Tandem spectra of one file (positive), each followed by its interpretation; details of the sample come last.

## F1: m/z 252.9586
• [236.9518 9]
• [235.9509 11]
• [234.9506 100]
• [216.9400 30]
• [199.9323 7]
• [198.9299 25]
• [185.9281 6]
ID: Likely inorganic or metal-containing ion. (p = 0.80). RT = 94 s

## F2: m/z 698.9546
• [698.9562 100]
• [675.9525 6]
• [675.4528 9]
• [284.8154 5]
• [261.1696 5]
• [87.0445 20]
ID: Likely siloxane background ion. A better scan would help confirm this. (p = 0.93). RT = 588 s

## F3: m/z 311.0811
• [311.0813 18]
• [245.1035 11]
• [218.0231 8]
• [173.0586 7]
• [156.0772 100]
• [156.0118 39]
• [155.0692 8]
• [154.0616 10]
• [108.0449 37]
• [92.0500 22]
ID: Likely Sulfadimethoxine, COc1cc(NS(=O)(=O)c2ccc(N)cc2)nc(OC)n1 (C12H14N4O4S, [M+H]+). (p = 0.79). RT = 275 s.
Candidates for C12H14N4O4S [M+H]+, with the chance of each: Sulfadimethoxine, COc1cc(NS(=O)(=O)c2ccc(N)cc2)nc(OC)n1 (0.79) | sulphamoprine, COc1cc(OC)nc(NS(=O)(=O)c2ccc(N)cc2)n1 (0.09) | Sulfadoxine, COc1ncnc(NS(=O)(=O)c2ccc(N)cc2)c1OC (0.05) | not listed (0.07)
Assigned peaks: 311.0813 precursor | 245.1035 C12H13N4O2+ (H2O2S lost) | 218.0231 C6H8N3O4S+ from *S(=O)(=O)Nc1cc(OC)nc(OC)n1 | 156.0772 C6H10N3O2+ from *Nc1cc(OC)nc(OC)n1 | 156.0118 C6H6NO2S+ from *S(=O)(=O)c1ccc(N)cc1 | 154.0616 C6H8N3O2+ from *Nc1cc(OC)nc(OC)n1 | 108.0449 C6H6NO+ | 92.0500 C6H6N+ from *c1ccc(N)cc1

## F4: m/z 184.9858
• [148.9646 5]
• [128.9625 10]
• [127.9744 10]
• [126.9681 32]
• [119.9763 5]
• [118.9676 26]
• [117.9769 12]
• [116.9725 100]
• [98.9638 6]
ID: Likely inorganic or metal-containing ion. (p = 0.80). RT = 630 s

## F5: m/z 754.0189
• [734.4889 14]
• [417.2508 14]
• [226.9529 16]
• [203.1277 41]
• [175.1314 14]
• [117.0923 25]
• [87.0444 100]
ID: Small ions: 117.0923 C6H13O2+, 87.0444 C4H7O2+. No formula scored well. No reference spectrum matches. RT = 606 s

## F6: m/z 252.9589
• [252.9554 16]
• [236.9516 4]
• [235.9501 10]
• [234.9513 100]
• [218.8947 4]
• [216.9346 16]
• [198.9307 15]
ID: Likely inorganic or metal-containing ion. (p = 0.80). RT = 138 s

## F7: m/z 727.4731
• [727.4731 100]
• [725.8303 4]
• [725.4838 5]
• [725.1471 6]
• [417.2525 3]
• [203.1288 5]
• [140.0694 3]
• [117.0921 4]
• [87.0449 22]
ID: Small ions: 117.0921 C6H13O2+, 87.0449 C4H7O2+. No formula scored well. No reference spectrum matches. RT = 597 s

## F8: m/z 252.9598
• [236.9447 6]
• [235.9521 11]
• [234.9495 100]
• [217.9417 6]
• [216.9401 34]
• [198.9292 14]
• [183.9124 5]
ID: Likely inorganic or metal-containing ion. (p = 0.80). RT = 29 s

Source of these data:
Organism: Mus musculus
Mass spectrometer: maXis
Preparation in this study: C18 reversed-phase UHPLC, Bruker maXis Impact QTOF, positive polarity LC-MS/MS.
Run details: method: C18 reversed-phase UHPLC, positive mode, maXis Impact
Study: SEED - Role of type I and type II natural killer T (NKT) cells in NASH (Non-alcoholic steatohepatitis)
